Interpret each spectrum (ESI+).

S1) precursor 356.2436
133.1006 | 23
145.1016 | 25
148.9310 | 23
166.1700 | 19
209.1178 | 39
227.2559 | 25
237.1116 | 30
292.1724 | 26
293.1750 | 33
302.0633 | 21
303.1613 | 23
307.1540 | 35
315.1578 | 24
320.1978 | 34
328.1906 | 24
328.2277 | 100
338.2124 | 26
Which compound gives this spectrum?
Best ion formula, uncertain: C19H34NO5+. Another ion of the same compound would help confirm this. Observed at 556 s.

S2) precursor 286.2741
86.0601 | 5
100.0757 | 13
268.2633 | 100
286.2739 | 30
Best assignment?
Likely formula C17H35NO2 ([M+H]+, ion C17H36NO2+). (p = 0.89). Observed at 569 s.
Assigned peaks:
86.0601 = C4H8NO+
100.0757 = C5H10NO+ (loss of C12H26O)
268.2633 = C17H34NO+ (loss of H2O)
286.2739 = C17H36NO2+ (precursor)

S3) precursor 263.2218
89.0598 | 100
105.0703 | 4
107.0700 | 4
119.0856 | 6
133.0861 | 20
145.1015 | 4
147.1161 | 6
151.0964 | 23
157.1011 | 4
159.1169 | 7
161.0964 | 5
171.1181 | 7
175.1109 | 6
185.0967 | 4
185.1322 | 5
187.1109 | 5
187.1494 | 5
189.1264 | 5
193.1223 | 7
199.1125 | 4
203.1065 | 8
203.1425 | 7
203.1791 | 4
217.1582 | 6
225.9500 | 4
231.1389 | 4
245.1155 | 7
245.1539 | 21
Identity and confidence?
Tentatively 2-[2-(2-octoxyethoxy)ethoxy]ethanol, CCCCCCCCOCCOCCOCCO or a related isomer (C14H30O4, [M+H]+). Class: Organooxygen compounds. (p = 0.50). Observed at 573 s.
Assigned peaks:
119.0856 = C9H11+ (loss of C5H20O4)
147.1161 = C11H15+ (loss of C3H16O4)
151.0964 = C6H15O4+ (loss of C8H16)
Possible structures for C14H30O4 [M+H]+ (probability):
2-[2-(2-octoxyethoxy)ethoxy]ethanol, CCCCCCCCOCCOCCOCCO (19%)
something else (81%)

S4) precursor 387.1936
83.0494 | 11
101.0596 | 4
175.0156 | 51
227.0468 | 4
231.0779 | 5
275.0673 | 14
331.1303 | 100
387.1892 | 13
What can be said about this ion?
Best ion formula, uncertain: C21H27N2O5+. (p = 0.75). Observed at 574 s.
Assigned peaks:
83.0494 = C5H7O+
101.0596 = C5H9O2+
275.0673 = C13H11N2O5+ (loss of C8H16)
331.1303 = C17H19N2O5+ (loss of C4H8)
387.1892 = C21H27N2O5+ (precursor)

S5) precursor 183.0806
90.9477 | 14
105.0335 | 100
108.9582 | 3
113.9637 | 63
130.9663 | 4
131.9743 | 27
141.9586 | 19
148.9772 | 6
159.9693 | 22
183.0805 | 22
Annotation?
Likely Benzophenone, O=C(c1ccccc1)c1ccccc1 (C13H10O, [M+H]+). Some main peaks are unassigned, so the spectrum may be mixed. Observed at 575 s.

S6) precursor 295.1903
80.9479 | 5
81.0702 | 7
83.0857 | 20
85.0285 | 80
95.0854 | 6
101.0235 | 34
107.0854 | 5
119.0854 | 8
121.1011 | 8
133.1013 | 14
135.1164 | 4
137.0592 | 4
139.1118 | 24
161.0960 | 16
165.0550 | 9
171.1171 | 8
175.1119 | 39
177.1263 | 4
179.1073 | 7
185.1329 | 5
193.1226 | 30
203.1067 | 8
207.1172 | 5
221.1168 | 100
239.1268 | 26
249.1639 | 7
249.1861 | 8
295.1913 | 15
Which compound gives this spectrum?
Likely formula C17H26O4 ([M+H]+, ion C17H27O4+). (p = 0.85). Observed at 577 s.
Assigned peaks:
81.0702 = C6H9+
83.0857 = C6H11+
85.0285 = C4H5O2+
95.0854 = C7H11+
101.0235 = C4H5O3+ (loss of C13H22O)
107.0854 = C8H11+ (loss of C9H16O4)
119.0854 = C9H11+ (loss of C8H16O4)
121.1011 = C9H13+ (loss of C8H14O4)
133.1013 = C10H13+ (loss of C7H14O4)
135.1164 = C10H15+ (loss of C7H12O4)
137.0592 = C8H9O2+ (loss of C9H18O2)
139.1118 = C9H15O+ (loss of C8H12O3)
161.0960 = C11H13O+ (loss of C6H14O3)
165.0550 = C9H9O3+ (loss of C8H18O)
175.1119 = C12H15O+ (loss of C5H12O3)
179.1073 = C11H15O2+ (loss of C6H12O2)
185.1329 = C14H17+ (loss of C3H10O4)
193.1226 = C12H17O2+ (loss of C5H10O2)
207.1172 = C16H15+ (loss of CH12O4)
221.1168 = C13H17O3+ (loss of C4H10O)
239.1268 = C13H19O4+ (loss of C4H8)
249.1861 = C16H25O2+ (loss of CH2O2)
295.1913 = C17H27O4+ (precursor)

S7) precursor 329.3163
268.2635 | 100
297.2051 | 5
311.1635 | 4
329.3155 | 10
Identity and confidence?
Tentatively N,N-dimethyl-3-(tetradecanoylamino)propan-1-amine oxide, CCCCCCCCCCCCCC(=O)NCCC[N+](C)(C)[O-] or a related isomer (C19H40N2O2, [M+H]+). (p = 0.64). Observed at 581 s.
Assigned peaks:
268.2635 = C17H34NO+ (loss of C2H7NO)
329.3155 = C19H41N2O2+ (precursor)
Possible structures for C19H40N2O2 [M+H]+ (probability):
N,N-dimethyl-3-(tetradecanoylamino)propan-1-amine oxide, CCCCCCCCCCCCCC(=O)NCCC[N+](C)(C)[O-] (64%)
something else (36%)

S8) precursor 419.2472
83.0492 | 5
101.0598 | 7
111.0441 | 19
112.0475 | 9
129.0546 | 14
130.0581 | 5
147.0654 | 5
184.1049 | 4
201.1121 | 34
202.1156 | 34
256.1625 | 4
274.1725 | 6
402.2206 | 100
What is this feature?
Probably not a sample metabolite as such: magnesium adduct ion, MgC17H37N3O7+. (p = 0.51). Observed at 584 s.

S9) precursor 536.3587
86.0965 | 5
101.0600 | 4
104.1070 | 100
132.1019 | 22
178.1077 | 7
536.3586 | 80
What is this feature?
Tentatively LDGCC 20:5, CCC=CCC=CCC=CCC=CCC=CCCCC(=O)OCC(O)COC(OCC[N+](C)(C)C)C(=O)[O-] or a related isomer (C30H49NO7, [M+H]+). A better scan would help confirm this. (p = 0.69). Observed at 587 s.
Assigned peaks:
86.0965 = C5H12N+
101.0600 = C5H9O2+
104.1070 = C5H14NO+
132.1019 = C6H14NO2+
178.1077 = C7H16NO4+
536.3586 = C30H50NO7+ (precursor)
Possible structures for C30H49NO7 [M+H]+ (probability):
LDGCC 20:5, CCC=CCC=CCC=CCC=CCC=CCCCC(=O)OCC(O)COC(OCC[N+](C)(C)C)C(=O)[O-] (19%)
something else (81%)

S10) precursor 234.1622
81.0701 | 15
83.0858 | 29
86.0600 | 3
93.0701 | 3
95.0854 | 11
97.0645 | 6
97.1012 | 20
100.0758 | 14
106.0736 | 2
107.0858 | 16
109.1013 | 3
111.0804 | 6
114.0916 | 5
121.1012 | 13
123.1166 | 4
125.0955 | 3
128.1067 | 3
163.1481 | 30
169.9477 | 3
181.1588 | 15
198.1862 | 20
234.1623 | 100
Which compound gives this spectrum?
Best ion formula, uncertain: C12H25ClNO+. (p = 0.79). Observed at 588 s.
Assigned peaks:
81.0701 = C6H9+ (loss of C6H16ClNO)
83.0858 = C6H11+ (loss of C6H14ClNO)
86.0600 = C4H8NO+ (loss of C8H17Cl)
93.0701 = C7H9+ (loss of C5H16ClNO)
95.0854 = C7H11+ (loss of C5H14ClNO)
97.0645 = C6H9O+ (loss of C6H16ClN)
97.1012 = C7H13+ (loss of C5H12ClNO)
100.0758 = C5H10NO+ (loss of C7H15Cl)
107.0858 = C8H11+ (loss of C4H14ClNO)
109.1013 = C8H13+ (loss of C4H12ClNO)
111.0804 = C7H11O+ (loss of C5H14ClN)
114.0916 = C6H12NO+ (loss of C6H13Cl)
121.1012 = C9H13+ (loss of C3H12ClNO)
123.1166 = C9H15+ (loss of C3H10ClNO)
125.0955 = C8H13O+ (loss of C4H12ClN)
128.1067 = C7H14NO+ (loss of C5H11Cl)
198.1862 = C12H24NO+ (loss of HCl)
234.1623 = C12H25ClNO+ (precursor)

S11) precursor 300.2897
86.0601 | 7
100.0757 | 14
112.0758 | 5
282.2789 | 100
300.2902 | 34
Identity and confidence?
A weak lead: SPB 18:1;O2, C18H37NO2, [M+H]+. (p = 0.59). Observed at 588 s.
Assigned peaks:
86.0601 = C4H8NO+
100.0757 = C5H10NO+
112.0758 = C6H10NO+ (loss of C12H28O)
282.2789 = C18H36NO+ (loss of H2O)
300.2902 = C18H38NO2+ (precursor)

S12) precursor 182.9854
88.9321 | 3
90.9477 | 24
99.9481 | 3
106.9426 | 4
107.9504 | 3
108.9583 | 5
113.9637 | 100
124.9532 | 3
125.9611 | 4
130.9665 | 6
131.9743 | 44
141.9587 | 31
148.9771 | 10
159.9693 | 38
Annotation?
Probably not a sample metabolite as such: iron adduct ion, FeC5H7N2O2+. (p = 0.91). Observed at 589 s.

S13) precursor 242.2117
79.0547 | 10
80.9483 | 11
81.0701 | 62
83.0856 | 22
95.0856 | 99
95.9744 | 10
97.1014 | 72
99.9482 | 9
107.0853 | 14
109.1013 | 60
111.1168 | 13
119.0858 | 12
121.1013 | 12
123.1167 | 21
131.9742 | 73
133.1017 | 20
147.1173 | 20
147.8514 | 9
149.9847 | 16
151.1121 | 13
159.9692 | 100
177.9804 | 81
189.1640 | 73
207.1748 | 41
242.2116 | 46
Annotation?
The ion is C14H28NO2+. (p = 0.99). Observed at 589 s.
Assigned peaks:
79.0547 = C6H7+ (loss of C8H21NO2)
81.0701 = C6H9+ (loss of C8H19NO2)
83.0856 = C6H11+ (loss of C8H17NO2)
95.0856 = C7H11+ (loss of C7H17NO2)
97.1014 = C7H13+ (loss of C7H15NO2)
107.0853 = C8H11+ (loss of C6H17NO2)
109.1013 = C8H13+ (loss of C6H15NO2)
111.1168 = C8H15+ (loss of C6H13NO2)
119.0858 = C9H11+ (loss of C5H17NO2)
121.1013 = C9H13+ (loss of C5H15NO2)
123.1167 = C9H15+ (loss of C5H13NO2)
133.1017 = C10H13+ (loss of C4H15NO2)
147.1173 = C11H15+ (loss of C3H13NO2)
189.1640 = C14H21+ (loss of 2 H2O + NH3)
207.1748 = C14H23O+ (loss of H2O + NH3)
242.2116 = C14H28NO2+ (precursor)

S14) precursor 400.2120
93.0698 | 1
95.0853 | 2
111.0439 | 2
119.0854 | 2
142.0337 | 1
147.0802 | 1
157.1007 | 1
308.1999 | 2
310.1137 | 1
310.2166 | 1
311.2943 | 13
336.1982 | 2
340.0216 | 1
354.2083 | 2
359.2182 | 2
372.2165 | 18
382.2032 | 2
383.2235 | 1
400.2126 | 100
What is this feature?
Best ion formula, uncertain: C23H30NO5+. (p = 0.68). Observed at 590 s.
Assigned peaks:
93.0698 = C7H9+
95.0853 = C7H11+
111.0439 = C6H7O2+
119.0854 = C9H11+
147.0802 = C10H11O+
157.1007 = C12H13+
308.1999 = C21H26NO+ (loss of C2H4O4)
310.2166 = C21H28NO+ (loss of C2H2O4)
372.2165 = C22H30NO4+ (loss of CO)
382.2032 = C23H28NO4+ (loss of H2O)
400.2126 = C23H30NO5+ (precursor)

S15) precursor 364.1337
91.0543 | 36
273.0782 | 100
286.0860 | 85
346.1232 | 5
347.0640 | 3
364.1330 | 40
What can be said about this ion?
Best ion formula, uncertain: C25H18NO2+. (p = 0.62). Observed at 594 s.
Assigned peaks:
91.0543 = C7H7+
273.0782 = C18H11NO2+•
286.0860 = C19H12NO2+ (loss of C6H6)
346.1232 = C25H16NO+ (loss of H2O)
364.1330 = C25H18NO2+ (precursor)

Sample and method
Source given for the study: environmental samples
Acquired on: Q Exactive
Study design: Dissolved organic matter was collected from the Eastern Tropical North Pacific oxygen minimum zone on cruises, plus Station M and GOSHIP samples. The design covers depth profiles, OMZ, oxycline and surface waters, and incubation experiments.
Method: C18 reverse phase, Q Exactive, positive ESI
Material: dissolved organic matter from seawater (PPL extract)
Extract: solid phase extraction (PPL), methanol
Dataset: Lab ETNP 2017 and 2018
Keywords: DOM, marine metabolomes
Accession: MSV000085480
